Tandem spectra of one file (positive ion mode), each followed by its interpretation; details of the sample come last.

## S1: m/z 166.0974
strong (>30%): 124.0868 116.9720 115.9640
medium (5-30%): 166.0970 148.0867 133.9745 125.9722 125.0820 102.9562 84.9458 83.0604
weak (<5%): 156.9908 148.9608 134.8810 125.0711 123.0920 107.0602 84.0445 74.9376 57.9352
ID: Composition C8H12N3O+; not identified further. A better scan would help confirm this. Much of the strong signal is not assigned to this ion. RT 10.9 min.

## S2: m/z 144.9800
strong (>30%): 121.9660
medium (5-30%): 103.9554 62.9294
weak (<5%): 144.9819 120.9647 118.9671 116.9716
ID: Reads as inorganic or metal-containing ion. A better scan would help confirm this. RT 10.9 min.

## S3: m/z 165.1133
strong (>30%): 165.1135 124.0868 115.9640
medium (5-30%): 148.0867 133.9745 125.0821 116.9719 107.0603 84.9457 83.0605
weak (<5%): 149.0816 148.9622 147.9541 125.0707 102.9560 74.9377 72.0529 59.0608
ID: Tentative composition C8H13N4+. Much of the strong signal is not assigned to this ion. RT 11.0 min.

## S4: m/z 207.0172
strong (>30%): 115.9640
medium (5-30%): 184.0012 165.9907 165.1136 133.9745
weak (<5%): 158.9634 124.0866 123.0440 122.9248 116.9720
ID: Reads as inorganic or metal-containing ion. A better scan would help confirm this. RT 11.0 min.

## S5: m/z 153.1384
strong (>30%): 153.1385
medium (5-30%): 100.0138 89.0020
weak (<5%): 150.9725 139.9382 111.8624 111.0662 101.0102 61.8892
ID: Tentative composition C9H17N2+. A better scan would help confirm this. RT 11.0 min.

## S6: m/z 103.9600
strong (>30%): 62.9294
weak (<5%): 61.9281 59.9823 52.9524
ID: Reads as inorganic or metal-containing ion. A better scan would help confirm this. RT 11.1 min.

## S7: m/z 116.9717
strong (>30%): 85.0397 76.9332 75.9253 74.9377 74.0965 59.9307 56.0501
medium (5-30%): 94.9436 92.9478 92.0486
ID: Reads as inorganic or metal-containing ion. RT 11.1 min.

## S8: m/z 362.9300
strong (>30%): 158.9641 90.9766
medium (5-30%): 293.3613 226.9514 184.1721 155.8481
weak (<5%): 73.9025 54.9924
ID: Likely salt cluster ion: C2H9O10SNa6+. RT 11.1 min.

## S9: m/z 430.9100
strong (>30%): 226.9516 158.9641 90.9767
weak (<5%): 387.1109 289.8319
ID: Reads as inorganic or metal-containing ion. RT 11.2 min.

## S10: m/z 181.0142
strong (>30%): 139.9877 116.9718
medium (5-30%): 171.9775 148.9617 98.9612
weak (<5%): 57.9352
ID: Reads as inorganic or metal-containing ion. RT 11.2 min.

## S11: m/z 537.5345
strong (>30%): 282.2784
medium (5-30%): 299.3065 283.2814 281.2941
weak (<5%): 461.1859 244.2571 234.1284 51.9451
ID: Tentatively N-[2-(hexadecanoylamino)ethyl]hexadecanamide, CCCCCCCCCCCCCCCC(=O)NCCNC(=O)CCCCCCCCCCCCCCC or a related isomer (C34H68N2O2, [M+H]+). Class: Fatty Acyls. RT 11.2 min.
Peak formulas, by exact mass: 282.2784 C18H36NO+; 281.2941 C18H37N2+
Ranked candidates for C34H68N2O2 [M+H]+: 0.67 N-[2-(hexadecanoylamino)ethyl]hexadecanamide, CCCCCCCCCCCCCCCC(=O)NCCNC(=O)CCCCCCCCCCCCCCC; 0.33 other

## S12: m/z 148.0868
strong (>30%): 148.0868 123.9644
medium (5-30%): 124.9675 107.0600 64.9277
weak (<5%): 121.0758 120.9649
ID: Composition C8H10N3+; not identified further. A better scan would help confirm this. RT 11.3 min.

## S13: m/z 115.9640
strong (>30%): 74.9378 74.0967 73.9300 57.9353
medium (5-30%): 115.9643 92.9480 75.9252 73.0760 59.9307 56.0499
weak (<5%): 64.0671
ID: Reads as inorganic or metal-containing ion. RT 11.3 min.

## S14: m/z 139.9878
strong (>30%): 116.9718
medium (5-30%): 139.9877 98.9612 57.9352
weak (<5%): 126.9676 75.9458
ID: Reads as inorganic or metal-containing ion. RT 11.3 min.

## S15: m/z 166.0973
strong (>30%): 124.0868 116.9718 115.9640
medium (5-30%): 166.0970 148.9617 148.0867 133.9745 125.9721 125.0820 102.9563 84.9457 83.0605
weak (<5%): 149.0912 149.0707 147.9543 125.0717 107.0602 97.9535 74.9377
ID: Composition C8H12N3O+; not identified further. A better scan would help confirm this. Much of the strong signal is not assigned to this ion. RT 11.4 min.

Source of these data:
Organism or sample type: Mus musculus
Acquired on: Q Exactive
Preparation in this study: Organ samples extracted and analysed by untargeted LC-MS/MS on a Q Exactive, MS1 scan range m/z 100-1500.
Sex: female
Material: brain
Data set: ABX 3D Mouse Plates 22-28
